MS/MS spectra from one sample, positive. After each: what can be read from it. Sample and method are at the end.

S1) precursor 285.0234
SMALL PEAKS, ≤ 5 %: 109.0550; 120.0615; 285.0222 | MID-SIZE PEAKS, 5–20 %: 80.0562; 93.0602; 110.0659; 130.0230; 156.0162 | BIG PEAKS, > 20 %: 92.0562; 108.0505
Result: Tentative composition C10H10ClN4O2S+. A better scan would help confirm this. Much of the strong signal is not assigned to this ion. It comes off at 2.6 min.

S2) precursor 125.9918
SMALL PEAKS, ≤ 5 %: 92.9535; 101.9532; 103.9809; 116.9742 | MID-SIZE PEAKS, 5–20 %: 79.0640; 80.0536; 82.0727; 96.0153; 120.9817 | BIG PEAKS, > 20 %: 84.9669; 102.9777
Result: Likely inorganic or metal-containing ion. A better scan would help confirm this. It comes off at 2.9 min.

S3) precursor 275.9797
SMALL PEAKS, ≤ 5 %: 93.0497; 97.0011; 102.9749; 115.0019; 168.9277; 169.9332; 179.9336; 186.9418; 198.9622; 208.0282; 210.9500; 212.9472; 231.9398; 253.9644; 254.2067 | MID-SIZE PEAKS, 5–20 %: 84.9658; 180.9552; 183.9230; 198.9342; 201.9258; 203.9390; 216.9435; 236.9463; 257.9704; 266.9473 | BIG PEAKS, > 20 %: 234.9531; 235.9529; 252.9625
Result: Likely inorganic or metal-containing ion. It comes off at 2.3 min.

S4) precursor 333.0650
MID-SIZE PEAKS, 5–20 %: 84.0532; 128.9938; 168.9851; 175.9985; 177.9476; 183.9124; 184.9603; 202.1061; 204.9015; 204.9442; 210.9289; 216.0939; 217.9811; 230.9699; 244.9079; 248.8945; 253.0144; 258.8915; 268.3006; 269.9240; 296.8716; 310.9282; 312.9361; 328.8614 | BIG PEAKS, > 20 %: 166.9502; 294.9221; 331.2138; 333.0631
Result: The ion is C12H14N4NaO4S+. Another ion of the same compound would help confirm this. Much of the strong signal is not assigned to this ion. It comes off at 2.7 min.

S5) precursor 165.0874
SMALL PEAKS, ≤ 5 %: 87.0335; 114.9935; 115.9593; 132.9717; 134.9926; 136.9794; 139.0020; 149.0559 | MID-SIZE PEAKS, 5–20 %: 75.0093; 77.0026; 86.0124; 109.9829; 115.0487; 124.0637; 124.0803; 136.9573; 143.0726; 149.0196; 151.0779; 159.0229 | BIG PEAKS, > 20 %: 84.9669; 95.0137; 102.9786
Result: Not annotated. It comes off at 3.0 min.

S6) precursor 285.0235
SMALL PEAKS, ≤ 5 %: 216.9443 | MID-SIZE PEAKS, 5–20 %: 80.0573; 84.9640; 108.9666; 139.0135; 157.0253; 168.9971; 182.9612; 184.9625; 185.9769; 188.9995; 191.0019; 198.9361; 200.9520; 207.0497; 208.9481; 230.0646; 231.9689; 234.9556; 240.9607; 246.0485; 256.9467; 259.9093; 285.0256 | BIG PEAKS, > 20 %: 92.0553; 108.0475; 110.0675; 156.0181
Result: Tentative composition C10H10ClN4O2S+. Much of the strong signal is not assigned to this ion. It comes off at 2.7 min.

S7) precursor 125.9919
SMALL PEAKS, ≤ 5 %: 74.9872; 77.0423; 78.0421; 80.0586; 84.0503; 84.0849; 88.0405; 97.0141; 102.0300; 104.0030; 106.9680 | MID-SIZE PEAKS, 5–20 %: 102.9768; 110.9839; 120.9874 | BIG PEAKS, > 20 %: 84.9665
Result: Likely inorganic or metal-containing ion. It comes off at 2.4 min.

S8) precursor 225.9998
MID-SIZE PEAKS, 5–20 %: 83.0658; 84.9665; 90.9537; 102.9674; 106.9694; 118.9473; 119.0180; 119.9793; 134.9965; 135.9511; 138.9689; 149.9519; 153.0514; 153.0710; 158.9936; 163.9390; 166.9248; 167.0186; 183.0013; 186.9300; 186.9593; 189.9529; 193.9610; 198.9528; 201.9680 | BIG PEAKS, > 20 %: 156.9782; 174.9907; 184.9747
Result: Candidate ion formulas, none certain: C9H8NO2S2+ 0.29. It comes off at 2.5 min.

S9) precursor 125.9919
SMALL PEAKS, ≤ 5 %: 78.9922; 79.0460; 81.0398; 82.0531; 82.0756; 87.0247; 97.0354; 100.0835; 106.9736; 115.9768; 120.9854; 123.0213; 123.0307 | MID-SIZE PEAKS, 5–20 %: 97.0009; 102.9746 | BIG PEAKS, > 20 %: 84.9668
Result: Likely inorganic or metal-containing ion. It comes off at 2.3 min.

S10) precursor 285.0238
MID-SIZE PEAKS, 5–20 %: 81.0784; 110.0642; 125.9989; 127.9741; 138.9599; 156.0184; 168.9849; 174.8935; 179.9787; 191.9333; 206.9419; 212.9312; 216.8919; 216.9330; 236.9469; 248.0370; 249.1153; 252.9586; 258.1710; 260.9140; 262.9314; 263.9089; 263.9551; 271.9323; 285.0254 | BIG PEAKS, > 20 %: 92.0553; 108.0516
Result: Tentative composition C10H10ClN4O2S+. Much of the strong signal is not assigned to this ion. It comes off at 2.7 min.

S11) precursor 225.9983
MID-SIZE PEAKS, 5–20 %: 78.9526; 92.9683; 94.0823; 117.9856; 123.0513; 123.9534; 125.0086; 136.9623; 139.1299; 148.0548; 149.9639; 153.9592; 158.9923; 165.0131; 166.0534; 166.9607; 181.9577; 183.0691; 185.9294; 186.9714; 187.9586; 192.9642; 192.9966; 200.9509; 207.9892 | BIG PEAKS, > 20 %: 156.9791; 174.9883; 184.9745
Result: Candidate ion formulas, none certain: C9H8NO2S2+ 0.09. Precursor loses H2O to 207.9892. It comes off at 2.4 min.

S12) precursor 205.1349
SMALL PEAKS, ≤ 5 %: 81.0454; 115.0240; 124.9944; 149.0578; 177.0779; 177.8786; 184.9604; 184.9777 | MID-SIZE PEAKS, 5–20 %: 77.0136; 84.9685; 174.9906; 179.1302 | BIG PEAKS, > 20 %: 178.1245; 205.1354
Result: Candidate ion formulas, none certain: C12H17N2O+ 0.65. Top candidate: [M+H]+ of C12H16N2O. Under C12H17N2O+: peaks explained: 178.1245 C11H16NO+, 81.0454 C4H5N2+, 77.0136 C4HN2+. Precursor loses HCN to 178.1245. It comes off at 2.7 min.

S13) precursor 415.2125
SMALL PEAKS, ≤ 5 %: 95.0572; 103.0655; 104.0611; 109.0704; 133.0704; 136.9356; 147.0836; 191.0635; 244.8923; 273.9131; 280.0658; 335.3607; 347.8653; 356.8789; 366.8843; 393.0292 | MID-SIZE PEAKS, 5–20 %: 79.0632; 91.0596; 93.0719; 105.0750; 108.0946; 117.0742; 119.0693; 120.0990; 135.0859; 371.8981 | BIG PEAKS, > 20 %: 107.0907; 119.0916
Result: Likely formula C22H32O6 ([M+Na]+, ion C22H32NaO6+). It comes off at 3.3 min.

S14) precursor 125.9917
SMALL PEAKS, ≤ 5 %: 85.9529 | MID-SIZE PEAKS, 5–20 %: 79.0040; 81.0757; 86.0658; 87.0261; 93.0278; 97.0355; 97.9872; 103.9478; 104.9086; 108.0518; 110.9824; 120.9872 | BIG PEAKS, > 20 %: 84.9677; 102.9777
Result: Likely inorganic or metal-containing ion. It comes off at 2.9 min.

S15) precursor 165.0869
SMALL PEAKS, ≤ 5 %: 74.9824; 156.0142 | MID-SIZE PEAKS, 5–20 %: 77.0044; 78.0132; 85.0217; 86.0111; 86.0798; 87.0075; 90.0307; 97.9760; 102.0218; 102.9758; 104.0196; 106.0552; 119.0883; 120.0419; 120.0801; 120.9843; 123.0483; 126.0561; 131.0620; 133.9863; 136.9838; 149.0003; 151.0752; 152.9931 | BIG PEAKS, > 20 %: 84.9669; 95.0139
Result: Unknown. It comes off at 3.0 min.

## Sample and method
Instrument: impact
Study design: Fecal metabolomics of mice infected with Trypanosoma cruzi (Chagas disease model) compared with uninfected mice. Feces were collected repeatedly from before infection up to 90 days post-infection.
This injection: method: LC-MS C18 positive ESI, maXis Impact; run type: blank
Keywords: Chagas, fecal, Trypanosoma cruzi
